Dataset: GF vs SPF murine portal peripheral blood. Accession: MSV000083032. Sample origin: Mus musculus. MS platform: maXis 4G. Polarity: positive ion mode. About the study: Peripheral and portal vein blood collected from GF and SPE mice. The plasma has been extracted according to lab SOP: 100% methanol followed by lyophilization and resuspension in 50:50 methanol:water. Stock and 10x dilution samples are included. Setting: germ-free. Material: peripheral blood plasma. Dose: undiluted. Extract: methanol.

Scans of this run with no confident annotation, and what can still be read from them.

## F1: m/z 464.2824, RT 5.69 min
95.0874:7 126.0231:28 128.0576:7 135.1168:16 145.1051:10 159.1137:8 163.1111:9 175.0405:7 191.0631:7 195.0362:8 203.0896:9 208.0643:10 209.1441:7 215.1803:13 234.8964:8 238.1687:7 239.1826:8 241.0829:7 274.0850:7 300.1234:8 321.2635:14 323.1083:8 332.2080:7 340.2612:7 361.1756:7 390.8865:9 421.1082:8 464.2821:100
By mass alone: 159.1137 C7H15N2O2+.

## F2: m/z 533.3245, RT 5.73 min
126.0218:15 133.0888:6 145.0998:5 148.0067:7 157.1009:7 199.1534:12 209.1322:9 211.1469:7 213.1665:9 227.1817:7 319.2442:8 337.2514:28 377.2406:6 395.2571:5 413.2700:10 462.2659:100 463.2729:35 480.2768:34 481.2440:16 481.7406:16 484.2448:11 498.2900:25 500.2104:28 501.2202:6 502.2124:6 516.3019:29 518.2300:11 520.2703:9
Mass differences fit NH3 to 516.3019, H2O + NH3 to 498.2900. [M+NH4]+ of C26H45NO7S; probably Taurocholic acid, CC(CCC(=O)NCCS(=O)(=O)O)C1CCC2C3C(O)CC4CC(O)CCC4(C)C3CC(O)C12C or a near isomer.
Possible structures for C26H45NO7S [M+NH4]+ (probability): Taurocholic acid, CC(CCC(=O)NCCS(=O)(=O)O)C1CCC2C3C(O)CC4CC(O)CCC4(C)C3CC(O)C12C 0.42 | CC(CCC(=O)NCCS(=O)(=O)O)C1CCC2C3(O)CCC4CC(O)CCC4(C)C3CC(O)C12C 0.09 | CC(CCC(=O)NCCS(=O)(=O)O)C1CCC2C3C(O)CC4CC(O)CCC4(C)C3(O)CCC12C 0.05 | CC1CC(O)CC2CC(O)C3C(CC(O)C4(C)C(C(C)CCC(=O)NCCS(=O)(=O)O)CCC34)C12 0.05 | CC(CCC(=O)NCCS(=O)(=O)O)C1C(O)CC2C3C(O)CC4CC(O)CCC4(C)C3CCC21C 0.04 | something else 0.35

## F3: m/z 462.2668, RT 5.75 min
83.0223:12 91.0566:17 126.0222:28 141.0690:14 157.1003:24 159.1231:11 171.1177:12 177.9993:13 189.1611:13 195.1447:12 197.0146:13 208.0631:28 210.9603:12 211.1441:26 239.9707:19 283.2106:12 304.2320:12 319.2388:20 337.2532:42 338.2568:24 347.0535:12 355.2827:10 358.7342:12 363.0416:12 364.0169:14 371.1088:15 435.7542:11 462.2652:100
By mass alone: 171.1177 C13H15+.

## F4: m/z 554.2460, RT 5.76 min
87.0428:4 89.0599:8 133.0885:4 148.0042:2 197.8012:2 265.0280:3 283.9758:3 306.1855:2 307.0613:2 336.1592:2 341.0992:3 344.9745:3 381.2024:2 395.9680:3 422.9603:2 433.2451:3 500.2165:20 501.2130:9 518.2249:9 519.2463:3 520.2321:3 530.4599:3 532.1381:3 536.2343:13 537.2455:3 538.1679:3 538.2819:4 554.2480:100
Mass differences fit 3 H2O to 500.2165. By mass alone: 89.0599 C4H9O2+. Often a marker: 89.0599 (polyethylene glycol unit); isomers are possible.

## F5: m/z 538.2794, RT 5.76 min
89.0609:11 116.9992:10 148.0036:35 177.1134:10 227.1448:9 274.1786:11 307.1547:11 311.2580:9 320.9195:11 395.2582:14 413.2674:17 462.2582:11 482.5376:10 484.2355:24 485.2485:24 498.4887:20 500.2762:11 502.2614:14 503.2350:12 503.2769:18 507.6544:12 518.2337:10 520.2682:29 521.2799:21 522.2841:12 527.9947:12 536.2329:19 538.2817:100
Mass differences fit 2 H2O to 502.2614. Composition C26H45NNaO7S+; not identified further. This scan alone may not settle the call.

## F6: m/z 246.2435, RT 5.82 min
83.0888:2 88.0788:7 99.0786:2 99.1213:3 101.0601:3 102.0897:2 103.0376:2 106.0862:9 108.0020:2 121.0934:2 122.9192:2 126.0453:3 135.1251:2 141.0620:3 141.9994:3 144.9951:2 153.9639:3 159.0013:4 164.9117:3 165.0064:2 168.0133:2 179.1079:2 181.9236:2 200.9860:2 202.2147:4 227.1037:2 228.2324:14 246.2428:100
Ion formula probably C14H32NO2+.

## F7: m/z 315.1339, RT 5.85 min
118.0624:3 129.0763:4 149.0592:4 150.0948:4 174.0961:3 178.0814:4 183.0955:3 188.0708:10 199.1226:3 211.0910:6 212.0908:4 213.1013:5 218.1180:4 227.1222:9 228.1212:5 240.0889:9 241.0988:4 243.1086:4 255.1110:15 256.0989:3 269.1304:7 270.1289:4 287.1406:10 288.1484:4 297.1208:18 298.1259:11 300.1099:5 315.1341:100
Mass differences fit CO to 287.1406, CH2O2 to 269.1304. Likely formula C17H18N2O4 ([M+H]+, ion C17H19N2O4+).

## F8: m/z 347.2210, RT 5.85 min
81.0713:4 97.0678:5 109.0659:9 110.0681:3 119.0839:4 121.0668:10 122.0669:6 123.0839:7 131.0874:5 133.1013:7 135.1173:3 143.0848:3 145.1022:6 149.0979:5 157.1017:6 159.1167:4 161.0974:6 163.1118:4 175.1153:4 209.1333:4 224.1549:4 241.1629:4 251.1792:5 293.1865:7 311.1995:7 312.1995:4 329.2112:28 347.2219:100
Composition C21H31O4+; not identified further.

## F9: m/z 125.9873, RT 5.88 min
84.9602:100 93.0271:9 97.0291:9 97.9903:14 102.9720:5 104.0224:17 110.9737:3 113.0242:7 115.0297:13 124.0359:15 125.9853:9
Reads as inorganic or metal-containing ion.

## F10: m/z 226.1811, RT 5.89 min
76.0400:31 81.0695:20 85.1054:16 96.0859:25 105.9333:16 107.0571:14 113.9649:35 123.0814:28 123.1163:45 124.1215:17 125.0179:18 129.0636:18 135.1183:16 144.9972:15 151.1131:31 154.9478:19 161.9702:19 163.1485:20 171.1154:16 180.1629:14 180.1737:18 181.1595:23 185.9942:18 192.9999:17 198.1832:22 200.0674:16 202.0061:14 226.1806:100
Mass differences fit C3H9NO2 to 135.1183. Composition C13H24NO2+; not identified further. This scan alone may not settle the call. Some main peaks are unassigned, so the spectrum may be mixed.

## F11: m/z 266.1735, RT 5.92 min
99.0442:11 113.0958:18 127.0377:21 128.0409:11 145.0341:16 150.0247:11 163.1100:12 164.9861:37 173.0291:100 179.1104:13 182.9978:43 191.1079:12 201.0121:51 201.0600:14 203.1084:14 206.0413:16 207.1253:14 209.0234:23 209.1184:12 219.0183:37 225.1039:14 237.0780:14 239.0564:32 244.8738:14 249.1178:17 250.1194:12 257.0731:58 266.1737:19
Ion formula probably C13H25NNaO3+. This ion alone may not settle the call. Some main peaks are unassigned, so the spectrum may be mixed.

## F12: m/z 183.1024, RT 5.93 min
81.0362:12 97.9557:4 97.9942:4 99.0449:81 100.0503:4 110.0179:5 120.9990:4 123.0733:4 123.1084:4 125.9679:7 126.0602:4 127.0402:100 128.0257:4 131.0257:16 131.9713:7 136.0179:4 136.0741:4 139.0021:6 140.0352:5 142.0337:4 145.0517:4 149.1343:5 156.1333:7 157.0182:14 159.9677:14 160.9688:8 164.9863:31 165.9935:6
Mass differences fit C4H8 to 127.0402. Likely formula C10H14O3 ([M+H]+, ion C10H15O3+). This scan alone may not settle the call.

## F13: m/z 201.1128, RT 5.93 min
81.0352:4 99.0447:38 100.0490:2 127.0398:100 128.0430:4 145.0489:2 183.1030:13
Mass differences fit H2O to 183.1030. Ion formula probably C10H17O4+. This ion alone may not settle the call.

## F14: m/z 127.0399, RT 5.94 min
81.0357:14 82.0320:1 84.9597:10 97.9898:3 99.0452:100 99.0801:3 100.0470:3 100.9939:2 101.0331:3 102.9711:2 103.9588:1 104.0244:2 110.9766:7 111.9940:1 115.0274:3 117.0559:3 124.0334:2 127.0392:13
Mass differences fit CO to 99.0452, CH2O2 to 81.0357. By mass alone: 99.0452 C5H7O2+.

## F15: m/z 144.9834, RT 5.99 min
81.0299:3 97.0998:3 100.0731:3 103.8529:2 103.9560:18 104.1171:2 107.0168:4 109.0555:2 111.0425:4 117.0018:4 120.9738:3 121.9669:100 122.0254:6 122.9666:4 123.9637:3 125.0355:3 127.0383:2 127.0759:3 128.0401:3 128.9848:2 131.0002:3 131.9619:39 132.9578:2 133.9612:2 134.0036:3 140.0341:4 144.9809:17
Probably not a sample metabolite as such: chromium adduct ion, CrC2H7NO3+.

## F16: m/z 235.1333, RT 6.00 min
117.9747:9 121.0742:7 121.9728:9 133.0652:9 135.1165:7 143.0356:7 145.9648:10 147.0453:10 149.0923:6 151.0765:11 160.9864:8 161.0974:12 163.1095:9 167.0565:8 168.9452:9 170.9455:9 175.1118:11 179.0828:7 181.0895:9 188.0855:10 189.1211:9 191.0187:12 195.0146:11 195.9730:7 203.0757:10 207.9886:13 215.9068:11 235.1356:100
Ion formula probably C14H19O3+. This spectrum alone may not be enough to confirm it.

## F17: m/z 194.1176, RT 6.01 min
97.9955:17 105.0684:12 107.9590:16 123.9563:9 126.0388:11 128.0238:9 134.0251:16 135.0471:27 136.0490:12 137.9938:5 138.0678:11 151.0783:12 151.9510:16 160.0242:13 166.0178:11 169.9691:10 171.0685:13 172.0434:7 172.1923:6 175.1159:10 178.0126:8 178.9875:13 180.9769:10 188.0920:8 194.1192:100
Ion formula probably C11H16NO2+. Some main peaks are unassigned, so the spectrum may be mixed.

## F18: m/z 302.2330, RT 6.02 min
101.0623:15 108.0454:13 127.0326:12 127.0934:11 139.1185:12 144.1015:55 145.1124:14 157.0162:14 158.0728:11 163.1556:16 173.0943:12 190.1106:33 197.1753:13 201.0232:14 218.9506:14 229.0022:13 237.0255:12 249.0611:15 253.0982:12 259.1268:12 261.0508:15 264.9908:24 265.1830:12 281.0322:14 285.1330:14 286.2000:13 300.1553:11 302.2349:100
Composition C16H32NO4+; not identified further. This scan alone may not settle the call. Some main peaks are unassigned, so the spectrum may be mixed.

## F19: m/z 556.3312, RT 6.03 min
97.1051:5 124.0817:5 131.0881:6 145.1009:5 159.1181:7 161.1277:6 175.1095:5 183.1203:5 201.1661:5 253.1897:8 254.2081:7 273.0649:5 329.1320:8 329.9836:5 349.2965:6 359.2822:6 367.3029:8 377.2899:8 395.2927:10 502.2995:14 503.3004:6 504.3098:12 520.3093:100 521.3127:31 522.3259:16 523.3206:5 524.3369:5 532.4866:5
Ion formula probably C29H50NO7S+.
